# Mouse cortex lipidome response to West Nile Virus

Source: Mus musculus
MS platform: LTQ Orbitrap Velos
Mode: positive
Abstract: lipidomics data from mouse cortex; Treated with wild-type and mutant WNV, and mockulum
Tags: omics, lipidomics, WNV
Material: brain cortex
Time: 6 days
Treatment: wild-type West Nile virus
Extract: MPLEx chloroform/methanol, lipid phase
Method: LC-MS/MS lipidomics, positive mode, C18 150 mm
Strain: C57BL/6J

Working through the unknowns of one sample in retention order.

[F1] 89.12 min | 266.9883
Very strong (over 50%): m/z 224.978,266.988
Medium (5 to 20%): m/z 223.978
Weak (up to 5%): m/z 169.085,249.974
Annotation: Likely inorganic or metal-containing ion.

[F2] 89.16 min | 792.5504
Very strong (over 50%): m/z 651.544 [C40H76O4P+]
Medium (5 to 20%): m/z 749.625,774.528
Weak (up to 5%): m/z 509.301 [C28H46O6P+],748.995,746.413,535.905,465.269,612.708,366.377
Annotation: Tentative composition C45H79NO8P+. This scan alone may not settle the call.

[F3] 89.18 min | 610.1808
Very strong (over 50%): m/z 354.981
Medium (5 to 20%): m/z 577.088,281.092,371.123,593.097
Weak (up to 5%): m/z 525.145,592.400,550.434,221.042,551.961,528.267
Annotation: Likely siloxane background ion. This scan alone may not settle the call.
